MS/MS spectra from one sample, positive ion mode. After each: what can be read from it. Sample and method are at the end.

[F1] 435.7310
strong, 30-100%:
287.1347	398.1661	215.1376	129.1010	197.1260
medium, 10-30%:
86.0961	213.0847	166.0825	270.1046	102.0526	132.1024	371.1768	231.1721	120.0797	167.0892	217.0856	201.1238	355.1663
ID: By mass alone: 120.0797 C8H10N+, 86.0961 C5H12N+. Possible markers: 120.0797 (phenylalanine immonium), 86.0961 (leucine or isoleucine immonium). Retention 220 s.

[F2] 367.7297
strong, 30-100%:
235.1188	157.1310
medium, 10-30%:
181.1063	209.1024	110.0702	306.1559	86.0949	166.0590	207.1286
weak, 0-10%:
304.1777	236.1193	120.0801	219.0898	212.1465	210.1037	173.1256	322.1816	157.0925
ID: By mass alone: 120.0801 C8H10N+, 110.0702 C5H8N3+. Possible markers: 110.0702 (histidine immonium). Retention 222 s.

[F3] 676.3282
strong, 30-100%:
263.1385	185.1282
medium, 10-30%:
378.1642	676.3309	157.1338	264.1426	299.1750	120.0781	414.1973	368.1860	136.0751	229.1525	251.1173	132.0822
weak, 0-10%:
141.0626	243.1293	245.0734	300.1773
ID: Likely formula C31H45N7O10 ([M+H]+, ion C31H46N7O10+). Likely class: Peptidomimetics. This scan alone may not settle the call. Retention 224 s.
Annotated peaks: 136.0751 C8H10NO+; 185.1282 C9H17N2O2+; 229.1525 C11H21N2O3+; 243.1293 C6H19N4O6+; 251.1173 C16H15N2O+; 263.1385 C14H19N2O3+; 299.1750 C18H23N2O2+; 676.3309 precursor

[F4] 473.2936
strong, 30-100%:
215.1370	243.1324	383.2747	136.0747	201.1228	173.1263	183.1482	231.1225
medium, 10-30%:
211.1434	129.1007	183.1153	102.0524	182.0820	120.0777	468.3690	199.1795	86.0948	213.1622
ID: Likely formula C22H40N4O7 ([M+H]+, ion C22H41N4O7+). This scan alone may not settle the call. Retention 224 s.
Annotated peaks: 129.1007 C6H13N2O+; 136.0747 C8H10NO+; 182.0820 C12H10N2+•; 183.1153 C14H15+; 183.1482 C10H19N2O+; 199.1795 C11H23N2O+; 201.1228 C9H17N2O3+; 211.1434 C11H19N2O2+; 213.1622 C16H21+; 215.1370 C10H19N2O3+; 243.1324 C11H19N2O4+

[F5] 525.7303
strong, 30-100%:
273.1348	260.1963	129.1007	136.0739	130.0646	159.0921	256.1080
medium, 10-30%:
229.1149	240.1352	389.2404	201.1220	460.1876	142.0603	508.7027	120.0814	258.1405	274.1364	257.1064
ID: Losses from the precursor: NH3 to 508.7027. By mass alone: 142.0603 C5H8N3O2+, 130.0646 C9H8N+. Possible markers: 130.0646 (indole methylene). Retention 224 s.

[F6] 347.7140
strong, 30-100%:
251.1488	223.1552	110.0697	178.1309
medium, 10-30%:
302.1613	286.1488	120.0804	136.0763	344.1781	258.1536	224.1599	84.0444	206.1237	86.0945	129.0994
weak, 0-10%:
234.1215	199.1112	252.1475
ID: By mass alone: 120.0804 C8H10N+, 84.0444 C4H6NO+. Possible markers: 120.0804 (phenylalanine immonium). Retention 225 s.

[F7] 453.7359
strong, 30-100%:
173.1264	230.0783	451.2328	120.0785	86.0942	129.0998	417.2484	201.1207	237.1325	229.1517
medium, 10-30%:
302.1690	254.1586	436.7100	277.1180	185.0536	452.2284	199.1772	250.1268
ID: Unknown. Retention 225 s.

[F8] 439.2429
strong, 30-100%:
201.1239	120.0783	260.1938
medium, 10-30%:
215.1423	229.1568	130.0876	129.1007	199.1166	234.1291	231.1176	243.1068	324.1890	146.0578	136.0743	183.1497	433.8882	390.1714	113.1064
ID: Ion formula probably C22H35N2O7+. This scan alone may not settle the call. Retention 229 s.

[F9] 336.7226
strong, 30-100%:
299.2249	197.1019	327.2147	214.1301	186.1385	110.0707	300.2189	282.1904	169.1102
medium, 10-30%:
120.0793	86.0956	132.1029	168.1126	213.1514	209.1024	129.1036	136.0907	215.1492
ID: By mass alone: 120.0793 C8H10N+, 110.0707 C5H8N3+, 86.0956 C5H12N+. Possible markers: 120.0793 (phenylalanine immonium), 110.0707 (histidine immonium), 86.0956 (leucine or isoleucine immonium). Retention 230 s.

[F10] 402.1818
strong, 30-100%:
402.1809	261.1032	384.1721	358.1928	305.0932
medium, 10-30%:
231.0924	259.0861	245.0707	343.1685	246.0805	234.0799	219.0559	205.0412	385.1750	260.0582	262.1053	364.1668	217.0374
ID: Tentatively moxifloxacin, COc1c(N2CC3CCCNC3C2)c(F)cc2c(=O)c(C(=O)O)cn(C3CC3)c12 (C21H24FN3O4, [M+H]+). Retention 232 s.

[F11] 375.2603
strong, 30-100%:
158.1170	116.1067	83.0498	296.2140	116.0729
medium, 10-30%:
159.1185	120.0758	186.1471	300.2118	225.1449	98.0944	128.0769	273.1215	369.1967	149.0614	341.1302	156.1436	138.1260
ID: By mass alone: 158.1170 C8H16NO2+, 116.1067 C6H14NO+. Retention 235 s.

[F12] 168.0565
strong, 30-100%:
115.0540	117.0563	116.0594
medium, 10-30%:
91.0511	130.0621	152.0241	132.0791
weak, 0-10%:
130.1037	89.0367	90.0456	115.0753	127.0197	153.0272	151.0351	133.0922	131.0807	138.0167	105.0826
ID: Likely formula C9H10ClN ([M+H]+, ion C9H11ClN+). Some main peaks are unassigned, so the spectrum may be mixed. Retention 237 s.

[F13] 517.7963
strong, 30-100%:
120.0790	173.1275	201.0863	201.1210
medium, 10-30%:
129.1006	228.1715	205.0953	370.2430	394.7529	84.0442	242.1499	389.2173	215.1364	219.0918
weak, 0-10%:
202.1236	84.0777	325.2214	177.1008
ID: By mass alone: 173.1275 C8H17N2O2+, 84.0442 C4H6NO+. Retention 238 s.

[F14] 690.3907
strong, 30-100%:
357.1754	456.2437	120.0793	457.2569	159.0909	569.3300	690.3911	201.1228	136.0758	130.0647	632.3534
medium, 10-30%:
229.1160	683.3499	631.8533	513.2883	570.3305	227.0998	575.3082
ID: By mass alone: 159.0909 C10H11N2+, 130.0647 C9H8N+, 120.0793 C8H10N+. Possible markers: 159.0909 (tryptophan immonium), 130.0647 (indole methylene), 120.0793 (phenylalanine immonium). Retention 240 s.

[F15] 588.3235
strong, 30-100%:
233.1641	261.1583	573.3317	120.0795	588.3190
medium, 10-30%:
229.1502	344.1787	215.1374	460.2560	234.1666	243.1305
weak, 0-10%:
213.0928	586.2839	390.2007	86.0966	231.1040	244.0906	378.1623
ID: By mass alone: 120.0795 C8H10N+, 86.0966 C5H12N+. Possible markers: 120.0795 (phenylalanine immonium). Retention 241 s.

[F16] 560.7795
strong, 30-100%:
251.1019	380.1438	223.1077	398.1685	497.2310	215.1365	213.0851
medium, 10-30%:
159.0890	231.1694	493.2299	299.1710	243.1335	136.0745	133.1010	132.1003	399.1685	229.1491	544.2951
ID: By mass alone: 133.1010 C10H13+. Retention 241 s.

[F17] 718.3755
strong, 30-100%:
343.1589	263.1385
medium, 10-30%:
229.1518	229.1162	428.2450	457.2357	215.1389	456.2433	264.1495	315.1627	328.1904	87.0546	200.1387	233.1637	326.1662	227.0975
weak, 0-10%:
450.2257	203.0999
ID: Likely formula C34H51N7O10 ([M+H]+, ion C34H52N7O10+). This scan alone may not settle the call. Retention 241 s.
Annotated peaks: 87.0546 C3H7N2O+; 200.1387 C9H18N3O2+; 227.0975 C5H15N4O6+; 229.1162 C10H17N2O4+; 233.1637 C14H21N2O+; 263.1385 C14H19N2O3+; 264.1495 C19H20O+•; 315.1627 C12H27O9+; 326.1662 C10H24N5O7+; 450.2257 C27H32NO5+; 456.2433 C20H34N5O7+

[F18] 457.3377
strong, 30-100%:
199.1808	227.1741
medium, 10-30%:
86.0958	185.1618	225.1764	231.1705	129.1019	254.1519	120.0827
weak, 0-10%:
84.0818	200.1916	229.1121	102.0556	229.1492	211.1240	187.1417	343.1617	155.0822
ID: Ion formula probably C23H45N4O5+. Retention 243 s.

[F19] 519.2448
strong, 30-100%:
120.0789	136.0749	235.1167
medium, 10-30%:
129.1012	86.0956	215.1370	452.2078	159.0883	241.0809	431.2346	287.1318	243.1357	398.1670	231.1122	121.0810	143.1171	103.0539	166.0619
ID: Ion formula probably C25H35N4O8+. This scan alone may not settle the call. Retention 244 s.
Annotated peaks: 86.0956 C5H12N+; 103.0539 C8H7+; 129.1012 C6H13N2O+; 136.0749 C8H10NO+; 143.1171 C7H15N2O+; 166.0619 C9H10O3+•; 215.1370 C10H19N2O3+; 231.1122 C13H15N2O2+; 241.0809 C10H13N2O5+; 243.1357 C16H19O2+; 398.1670 C21H24N3O5+
Possible structures for C25H36N4O9 [M+H-H2O]+ (probability): CCC(C)C(NC(=O)C(CCC(=O)O)NC(=O)C(CCC(=O)O)NC(=O)C(N)Cc1ccccc1)C(=O)O (0.11); something else (0.89)

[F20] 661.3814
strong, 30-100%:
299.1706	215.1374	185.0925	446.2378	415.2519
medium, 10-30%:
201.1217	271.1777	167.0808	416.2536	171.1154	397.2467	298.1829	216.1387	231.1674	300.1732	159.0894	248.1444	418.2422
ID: By mass alone: 171.1154 C13H15+, 167.0808 C8H11N2O2+. Retention 245 s.

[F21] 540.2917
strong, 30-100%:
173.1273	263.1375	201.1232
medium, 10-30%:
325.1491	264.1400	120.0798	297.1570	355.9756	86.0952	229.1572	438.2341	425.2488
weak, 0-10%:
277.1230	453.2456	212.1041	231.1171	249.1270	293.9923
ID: By mass alone: 120.0798 C8H10N+, 86.0952 C5H12N+. Possible markers: 120.0798 (phenylalanine immonium). Retention 246 s.

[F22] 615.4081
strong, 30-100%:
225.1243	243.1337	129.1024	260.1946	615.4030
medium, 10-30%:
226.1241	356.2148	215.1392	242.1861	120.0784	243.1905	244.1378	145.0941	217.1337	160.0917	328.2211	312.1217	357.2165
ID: Ion formula probably C29H55N6O8+. This scan alone may not settle the call. Retention 248 s.
Annotated peaks: 129.1024 C6H13N2O+; 225.1243 C14H15N3+•; 243.1905 C10H23N6O+; 260.1946 C12H26N3O3+; 328.2211 C16H30N3O4+; 615.4030 precursor

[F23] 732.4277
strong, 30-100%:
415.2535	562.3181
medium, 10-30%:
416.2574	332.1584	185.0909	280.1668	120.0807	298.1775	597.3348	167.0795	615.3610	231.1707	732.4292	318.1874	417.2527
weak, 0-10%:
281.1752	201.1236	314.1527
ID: Likely formula C36H57N7O9 ([M+H]+, ion C36H58N7O9+). Retention 252 s.
Annotated peaks: 120.0807 C8H10N+; 167.0795 C6H9N5O+•; 185.0909 C8H13N2O3+; 231.1707 C14H21N3+•; 281.1752 C17H21N4+; 298.1775 C19H24NO2+; 318.1874 C11H24N7O4+; 415.2535 C19H35N4O6+; 597.3348 C31H45N6O6+; 732.4292 precursor

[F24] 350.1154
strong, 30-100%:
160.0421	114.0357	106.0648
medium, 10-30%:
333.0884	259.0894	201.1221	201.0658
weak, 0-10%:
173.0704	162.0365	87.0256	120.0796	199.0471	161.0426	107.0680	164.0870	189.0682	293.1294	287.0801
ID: Tentatively Ampicillin, CC1(C)SC2C(NC(=O)C(N)c3ccccc3)C(=O)N2C1C(=O)O or a related isomer (C16H19N3O4S, [M+H]+). Retention 265 s.
Annotated peaks: 87.0256 C4H7S+; 106.0648 C7H8N+; 114.0357 C5H8NS+; 120.0796 C8H10N+; 160.0421 C6H10NO2S+; 162.0365 C9H8NS+; 173.0704 C10H9N2O+; 259.0894 C14H15N2OS+ (C2H5NO3 lost); 333.0884 C16H17N2O4S+ (NH3 lost)
Possible structures for C16H19N3O4S [M+H]+ (probability): Ampicillin, CC1(C)SC2C(NC(=O)C(N)c3ccccc3)C(=O)N2C1C(=O)O (0.56); CC1(C)SC(=O)C(NC(=O)C(N)c2ccccc2)=CNC1C(=O)O (0.05); Penicillin T, CC1(C)SC2C(NC(=O)Cc3ccc(N)cc3)C(=O)N2C1C(=O)O (0.04); something else (0.35)

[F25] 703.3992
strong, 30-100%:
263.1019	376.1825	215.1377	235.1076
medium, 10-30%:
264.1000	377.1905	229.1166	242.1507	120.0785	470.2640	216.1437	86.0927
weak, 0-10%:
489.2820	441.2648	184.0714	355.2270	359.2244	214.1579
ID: Likely formula C35H54N6O9 ([M+H]+, ion C35H55N6O9+). This scan alone may not settle the call. Retention 269 s.
Annotated peaks: 214.1579 C15H20N+; 215.1377 C10H19N2O3+; 229.1166 C10H17N2O4+; 264.1000 C17H14NO2+; 355.2270 C12H31N6O6+; 359.2244 C11H31N6O7+; 441.2648 C16H37N6O8+; 489.2820 C28H41O7+

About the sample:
Sample origin: Homo sapiens
Instrument: maXis
Method: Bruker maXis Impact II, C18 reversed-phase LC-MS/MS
Material: sputum
Clinical group: cystic fibrosis
Extract: ethyl acetate and methanol
Title: Longitudinal CF Sputum Samples
Keywords: Cystic Fibrosis
